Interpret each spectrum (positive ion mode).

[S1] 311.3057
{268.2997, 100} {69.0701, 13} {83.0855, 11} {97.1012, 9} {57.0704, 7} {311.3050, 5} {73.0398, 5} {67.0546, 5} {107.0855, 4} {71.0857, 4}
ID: Likely formula C19H38N2O ([M+H]+, ion C19H39N2O+). Eluted at 8.0 min.
Fragment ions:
  311.3050 C19H39N2O+ precursor
  268.2997 C18H38N+ loss of HNCO
  107.0855 C8H11+
  97.1012 C7H13+
  83.0855 C6H11+
  73.0398 C2H5N2O+
  71.0857 C5H11+
  69.0701 C5H9+
  67.0546 C5H7+
  57.0704 C4H9+
Ranked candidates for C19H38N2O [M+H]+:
  [(Z)-octadec-9-enyl]urea, CCCCCCCCC=CCCCCCCCCNC(N)=O (0.52)
  not listed (0.48)

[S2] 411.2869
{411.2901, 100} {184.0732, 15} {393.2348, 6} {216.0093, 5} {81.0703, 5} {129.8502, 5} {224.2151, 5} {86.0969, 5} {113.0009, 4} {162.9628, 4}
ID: By mass alone: 86.0969 C5H12N+, 81.0703 C6H9+. Eluted at 7.6 min.

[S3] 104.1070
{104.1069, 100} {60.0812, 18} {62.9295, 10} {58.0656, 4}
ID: Tentatively Choline, C[N+](C)(C)CCO (C5H14NO, [M]+). Likely class: Organonitrogen compounds. Eluted at 7.9 min.
Fragment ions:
  104.1069 C5H14NO+ precursor
  60.0812 C3H10N+ loss of C2H4O
  58.0656 C3H8N+ loss of C2H6O
Ranked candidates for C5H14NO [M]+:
  Choline, C[N+](C)(C)CCO (0.62)
  not listed (0.38)

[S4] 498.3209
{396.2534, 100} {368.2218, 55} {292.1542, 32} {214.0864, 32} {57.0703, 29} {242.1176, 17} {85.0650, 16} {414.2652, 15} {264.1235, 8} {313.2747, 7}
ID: Tentative composition C30H44NO5+. Eluted at 8.0 min.
Fragment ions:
  414.2652 C25H36NO4+ loss of C5H8O
  396.2534 C25H34NO3+
  368.2218 C23H30NO3+
  313.2747 C19H37O3+
  292.1542 C16H22NO4+
  264.1235 C14H18NO4+
  242.1176 C15H16NO2+
  214.0864 C13H12NO2+
  85.0650 C5H9O+
  57.0703 C4H9+

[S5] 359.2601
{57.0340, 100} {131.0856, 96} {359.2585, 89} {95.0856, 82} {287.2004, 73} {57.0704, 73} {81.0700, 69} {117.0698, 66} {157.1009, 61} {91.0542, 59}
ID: Tentatively the lipid FA 22:6;O methyl ester (C23H34O3, [M+H]+). Eluted at 7.7 min.
Fragment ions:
  359.2585 C23H35O3+ precursor
  287.2004 C19H27O2+ loss of C4H8O
  157.1009 C12H13+
  131.0856 C10H11+
  117.0698 C9H9+
  95.0856 C7H11+
  91.0542 C7H7+
  81.0700 C6H9+
  57.0704 C4H9+
  57.0340 C3H5O+

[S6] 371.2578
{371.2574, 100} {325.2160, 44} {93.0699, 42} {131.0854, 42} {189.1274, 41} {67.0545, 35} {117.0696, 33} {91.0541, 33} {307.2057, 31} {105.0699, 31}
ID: Tentatively the lipid FA 22:6;O2 ethyl ester (C24H36O4, [M+H-H2O]+). Eluted at 7.1 min.
Fragment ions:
  371.2574 C24H35O3+ precursor
  325.2160 C22H29O2+ loss of C2H6O
  307.2057 C22H27O+ loss of C2H8O2
  189.1274 C13H17O+
  131.0854 C10H11+
  117.0696 C9H9+
  105.0699 C8H9+
  93.0699 C7H9+
  91.0541 C7H7+
  67.0545 C5H7+

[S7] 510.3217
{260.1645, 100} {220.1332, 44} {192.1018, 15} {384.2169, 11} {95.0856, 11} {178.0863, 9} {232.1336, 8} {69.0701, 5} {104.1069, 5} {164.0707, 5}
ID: Tentative composition C31H44NO5+. A better scan would help confirm this. Eluted at 7.4 min.
Fragment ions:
  384.2169 C23H30NO4+
  260.1645 C16H22NO2+
  232.1336 C14H18NO2+
  220.1332 C13H18NO2+
  192.1018 C11H14NO2+
  178.0863 C10H12NO2+
  164.0707 C9H10NO2+
  104.1069 C5H14NO+
  95.0856 C7H11+
  69.0701 C5H9+

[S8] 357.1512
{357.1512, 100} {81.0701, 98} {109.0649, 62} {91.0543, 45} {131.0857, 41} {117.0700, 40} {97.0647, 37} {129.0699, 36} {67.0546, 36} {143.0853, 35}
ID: Likely iron adduct ion: FeC17H32NOCl+. A better scan would help confirm this. Eluted at 7.5 min.

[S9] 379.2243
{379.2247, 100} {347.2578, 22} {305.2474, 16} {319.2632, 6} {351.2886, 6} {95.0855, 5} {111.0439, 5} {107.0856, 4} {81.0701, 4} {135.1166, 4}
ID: By mass alone: 135.1166 C10H15+, 111.0439 C6H7O2+, 107.0856 C8H11+, 95.0855 C7H11+, 81.0701 C6H9+. Eluted at 7.5 min.

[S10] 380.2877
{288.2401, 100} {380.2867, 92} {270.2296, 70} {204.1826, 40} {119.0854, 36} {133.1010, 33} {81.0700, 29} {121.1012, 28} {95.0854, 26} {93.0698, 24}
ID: Composition C23H39O4+; not identified further. The selected precursor is its M+1 isotope peak. Eluted at 7.4 min.

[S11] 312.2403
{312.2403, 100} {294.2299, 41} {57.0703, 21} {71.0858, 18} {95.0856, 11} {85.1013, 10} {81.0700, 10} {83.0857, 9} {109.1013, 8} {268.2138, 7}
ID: Neutral losses: H2O to 294.2299. By mass alone: 109.1013 C8H13+, 95.0856 C7H11+, 85.1013 C6H13+, 83.0857 C6H11+, 81.0700 C6H9+, 71.0858 C5H11+, 57.0703 C4H9+. Eluted at 7.8 min.

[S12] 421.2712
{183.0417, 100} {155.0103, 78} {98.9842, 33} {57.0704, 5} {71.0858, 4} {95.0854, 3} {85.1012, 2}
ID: Tentative composition C21H42O6P+. Eluted at 7.2 min.
Fragment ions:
  183.0417 C5H12O5P+
  155.0103 C3H8O5P+
  98.9842 H4O4P+
  57.0704 C4H9+

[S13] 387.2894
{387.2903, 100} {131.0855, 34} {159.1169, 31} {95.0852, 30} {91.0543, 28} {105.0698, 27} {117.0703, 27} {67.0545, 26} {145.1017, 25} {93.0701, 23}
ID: By mass alone: 159.1169 C12H15+, 145.1017 C11H13+, 131.0855 C10H11+, 117.0703 C9H9+, 105.0698 C8H9+, 95.0852 C7H11+, 93.0701 C7H9+, 91.0543 C7H7+, 67.0545 C5H7+. Commonly read as 91.0543 (benzyl or tropylium), though other structures fit. Eluted at 7.6 min.

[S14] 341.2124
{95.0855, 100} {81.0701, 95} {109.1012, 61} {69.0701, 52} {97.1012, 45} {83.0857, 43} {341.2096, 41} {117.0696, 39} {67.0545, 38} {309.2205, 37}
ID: Tentative composition C22H29O3+. A better scan would help confirm this. Eluted at 7.9 min.
Fragment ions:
  341.2096 C22H29O3+ precursor
  117.0696 C9H9+
  109.1012 C8H13+
  97.1012 C7H13+
  95.0855 C7H11+
  83.0857 C6H11+
  81.0701 C6H9+
  69.0701 C5H9+
  67.0545 C5H7+

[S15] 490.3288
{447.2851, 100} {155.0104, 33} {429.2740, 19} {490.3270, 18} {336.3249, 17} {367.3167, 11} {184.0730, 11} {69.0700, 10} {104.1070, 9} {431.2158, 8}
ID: Probably LPE O-18:0, C23H50NO6P, as [M+Na]+. A better scan would help confirm this. Eluted at 7.0 min.
Fragment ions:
  490.3270 C23H50NNaO6P+ precursor
  447.2851 C21H45NaO6P+ loss of C2H5N
  429.2740 C21H43NaO5P+ loss of C2H7NO
  104.1070 C5H14NO+
  69.0700 C5H9+

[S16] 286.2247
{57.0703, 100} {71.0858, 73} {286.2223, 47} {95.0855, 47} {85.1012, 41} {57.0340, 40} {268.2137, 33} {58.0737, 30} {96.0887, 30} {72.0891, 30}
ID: Likely formula C20H30O2 ([M+H-H2O]+, ion C20H29O+). The selected precursor is its M+1 isotope peak. Eluted at 7.0 min.

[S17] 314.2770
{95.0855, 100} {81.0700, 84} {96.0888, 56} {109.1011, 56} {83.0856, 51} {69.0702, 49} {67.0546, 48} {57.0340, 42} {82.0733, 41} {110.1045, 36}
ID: Composition C19H37O3+; not identified further. Likely class: Fatty Acyls. The selected precursor is its M+1 isotope peak. Eluted at 7.4 min.

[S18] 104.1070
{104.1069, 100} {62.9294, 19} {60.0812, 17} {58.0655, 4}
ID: Composition C5H14NO+; not identified further. Likely class: Organonitrogen compounds. May be an in-source fragment. Eluted at 8.5 min.
Fragment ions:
  104.1069 C5H14NO+ precursor
  60.0812 C3H10N+ loss of C2H4O
  58.0655 C3H8N+ loss of C2H6O

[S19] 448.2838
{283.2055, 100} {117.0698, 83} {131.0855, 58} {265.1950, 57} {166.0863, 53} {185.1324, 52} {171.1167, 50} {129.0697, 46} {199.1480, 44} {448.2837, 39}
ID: Tentative composition C29H38NO3+. Eluted at 7.1 min.
Fragment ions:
  448.2837 C29H38NO3+ precursor
  283.2055 C20H27O+
  265.1950 C20H25+
  199.1480 C15H19+
  185.1324 C14H17+
  171.1167 C13H15+
  166.0863 C9H12NO2+
  131.0855 C10H11+
  129.0697 C10H9+
  117.0698 C9H9+

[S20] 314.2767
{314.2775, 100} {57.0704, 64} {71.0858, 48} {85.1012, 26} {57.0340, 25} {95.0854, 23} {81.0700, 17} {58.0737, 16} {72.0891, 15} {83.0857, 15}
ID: Tentative composition C19H37O3+. The selected precursor is its M+1 isotope peak. Eluted at 7.8 min.

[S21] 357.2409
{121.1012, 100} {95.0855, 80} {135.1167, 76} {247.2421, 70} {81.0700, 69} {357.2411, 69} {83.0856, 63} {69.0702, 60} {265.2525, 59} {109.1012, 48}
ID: Tentative composition C23H33O3+. A better scan would help confirm this. Eluted at 7.8 min.
Fragment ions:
  357.2411 C23H33O3+ precursor
  135.1167 C10H15+
  121.1012 C9H13+
  109.1012 C8H13+
  95.0855 C7H11+
  83.0856 C6H11+
  81.0700 C6H9+
  69.0702 C5H9+

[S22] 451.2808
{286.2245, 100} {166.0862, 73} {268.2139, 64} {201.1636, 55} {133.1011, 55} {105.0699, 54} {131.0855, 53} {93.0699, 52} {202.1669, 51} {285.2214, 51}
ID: Tentative composition C27H40NaO4+. Another ion of the same compound would help confirm this. Eluted at 8.3 min.
Fragment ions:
  285.2214 C20H29O+
  201.1636 C15H21+
  133.1011 C10H13+
  131.0855 C10H11+
  105.0699 C8H9+
  93.0699 C7H9+

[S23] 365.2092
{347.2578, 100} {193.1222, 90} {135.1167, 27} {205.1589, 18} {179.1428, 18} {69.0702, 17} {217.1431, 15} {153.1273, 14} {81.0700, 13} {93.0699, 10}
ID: Tentative composition C22H30NaO3+. Another ion of the same compound would help confirm this. Eluted at 7.7 min.
Fragment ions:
  205.1589 C14H21O+
  193.1222 C12H17O2+
  179.1428 C12H19O+
  153.1273 C10H17O+
  135.1167 C10H15+
  93.0699 C7H9+
  81.0700 C6H9+
  69.0702 C5H9+

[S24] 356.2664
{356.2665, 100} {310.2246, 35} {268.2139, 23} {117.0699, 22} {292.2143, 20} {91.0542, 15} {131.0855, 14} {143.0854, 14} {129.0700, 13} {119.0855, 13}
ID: Composition C24H35O2+; not identified further. The selected precursor is its M+1 isotope peak. Eluted at 7.7 min.

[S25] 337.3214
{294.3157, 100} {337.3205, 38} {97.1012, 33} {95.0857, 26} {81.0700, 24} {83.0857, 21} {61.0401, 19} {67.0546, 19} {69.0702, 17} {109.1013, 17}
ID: Tentative composition C21H41N2O+. Eluted at 8.1 min.
Fragment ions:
  337.3205 C21H41N2O+ precursor
  294.3157 C20H40N+ loss of HNCO
  109.1013 C8H13+
  97.1012 C7H13+
  95.0857 C7H11+
  83.0857 C6H11+
  81.0700 C6H9+
  69.0702 C5H9+
  67.0546 C5H7+

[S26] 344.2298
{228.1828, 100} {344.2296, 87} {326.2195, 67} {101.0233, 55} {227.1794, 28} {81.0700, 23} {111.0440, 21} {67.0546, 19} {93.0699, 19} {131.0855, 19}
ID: Tentative composition C22H31O3+. The selected precursor is its M+1 isotope peak. Eluted at 7.0 min.

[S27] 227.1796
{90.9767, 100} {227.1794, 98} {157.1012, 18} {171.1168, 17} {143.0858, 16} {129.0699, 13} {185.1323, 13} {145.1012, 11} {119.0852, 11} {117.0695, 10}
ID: Composition C17H23+; not identified further. Eluted at 8.0 min.
Fragment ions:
  227.1794 C17H23+ precursor
  185.1323 C14H17+ loss of C3H6
  171.1168 C13H15+ loss of C4H8
  157.1012 C12H13+ loss of C5H10
  145.1012 C11H13+ loss of C6H10
  143.0858 C11H11+ loss of C6H12
  129.0699 C10H9+ loss of C7H14
  119.0852 C9H11+
  117.0695 C9H9+
Ranked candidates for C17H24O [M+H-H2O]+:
  1,1,4a,6-tetramethyl-3,4,9,9a-tetrahydro-2H-fluoren-9-ol, Cc1ccc2c(c1)C1(C)CCCC(C)(C)C1C2O (0.26)
  1,4a,7-trimethyl-2,3,4,9,10,10a-hexahydrophenanthren-1-ol, Cc1ccc2c(c1)CCC1C(C)(O)CCCC21C (0.08)
  1,4a,6-trimethyl-2,3,4,9,10,10a-hexahydrophenanthren-1-ol, Cc1ccc2c(c1)C1(C)CCCC(C)(O)C1CC2 (0.04)
  1,1,4a,9-tetramethyl-2,3,4,9a-tetrahydrofluoren-9-ol, CC1(C)CCCC2(C)c3ccccc3C(C)(O)C12 (0.03)
  not listed (0.59)

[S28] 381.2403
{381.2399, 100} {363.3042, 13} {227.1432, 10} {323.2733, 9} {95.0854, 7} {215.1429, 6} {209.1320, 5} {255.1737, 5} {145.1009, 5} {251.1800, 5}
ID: Tentative composition C23H34NaO3+. Another ion of the same compound would help confirm this. Eluted at 7.8 min.
Fragment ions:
  381.2399 C23H34NaO3+ precursor
  255.1737 C18H23O+
  251.1800 C19H23+
  227.1432 C16H19O+
  215.1429 C15H19O+
  209.1320 C16H17+
  145.1009 C11H13+
  95.0854 C7H11+

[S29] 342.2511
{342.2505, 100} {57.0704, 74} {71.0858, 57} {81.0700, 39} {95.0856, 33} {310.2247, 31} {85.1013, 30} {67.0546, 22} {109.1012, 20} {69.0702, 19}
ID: Tentative composition C23H33O2+. The selected precursor is its M+1 isotope peak. Eluted at 7.1 min.

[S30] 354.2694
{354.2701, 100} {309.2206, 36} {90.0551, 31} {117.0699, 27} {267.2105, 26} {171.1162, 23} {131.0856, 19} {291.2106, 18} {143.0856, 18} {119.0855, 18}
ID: By mass alone: 143.0856 C11H11+, 131.0856 C10H11+, 119.0855 C9H11+, 117.0699 C9H9+, 90.0551 C3H8NO2+. Eluted at 7.7 min.

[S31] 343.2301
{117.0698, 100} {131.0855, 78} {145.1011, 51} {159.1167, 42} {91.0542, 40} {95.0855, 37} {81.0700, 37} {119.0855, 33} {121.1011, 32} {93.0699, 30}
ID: Formula candidates: C19H35O3S+ (96% of fragment height). If C19H35O3S+: assigned ions: 159.1167 C12H15+, 145.1011 C11H13+, 131.0855 C10H11+, 121.1011 C9H13+, 119.0855 C9H11+, 117.0698 C9H9+, 95.0855 C7H11+, 93.0699 C7H9+, 91.0542 C7H7+, 81.0700 C6H9+. Eluted at 7.5 min.

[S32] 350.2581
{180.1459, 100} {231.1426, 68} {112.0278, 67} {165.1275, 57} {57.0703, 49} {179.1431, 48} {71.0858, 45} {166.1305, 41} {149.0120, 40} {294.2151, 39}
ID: By mass alone: 71.0858 C5H11+, 57.0703 C4H9+. Eluted at 7.8 min.

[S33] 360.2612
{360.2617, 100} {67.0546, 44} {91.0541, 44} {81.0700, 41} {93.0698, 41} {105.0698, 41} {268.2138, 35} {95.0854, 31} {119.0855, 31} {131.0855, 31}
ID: Composition C23H35O3+; not identified further. The selected precursor is its M+1 isotope peak. Eluted at 7.0 min.

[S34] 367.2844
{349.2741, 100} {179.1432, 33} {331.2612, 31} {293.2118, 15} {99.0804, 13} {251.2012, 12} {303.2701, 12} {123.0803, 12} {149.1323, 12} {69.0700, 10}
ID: Likely formula C22H38O4 ([M+H]+, ion C22H39O4+). Eluted at 8.9 min.
Fragment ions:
  349.2741 C22H37O3+ loss of H2O
  293.2118 C18H29O3+ loss of C4H10O
  251.2012 C16H27O2+
  179.1432 C12H19O+
  149.1323 C11H17+
  123.0803 C8H11O+
  99.0804 C6H11O+
  69.0700 C5H9+

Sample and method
Source given for the study: environmental samples
Mass spectrometer: Q Exactive
Preparation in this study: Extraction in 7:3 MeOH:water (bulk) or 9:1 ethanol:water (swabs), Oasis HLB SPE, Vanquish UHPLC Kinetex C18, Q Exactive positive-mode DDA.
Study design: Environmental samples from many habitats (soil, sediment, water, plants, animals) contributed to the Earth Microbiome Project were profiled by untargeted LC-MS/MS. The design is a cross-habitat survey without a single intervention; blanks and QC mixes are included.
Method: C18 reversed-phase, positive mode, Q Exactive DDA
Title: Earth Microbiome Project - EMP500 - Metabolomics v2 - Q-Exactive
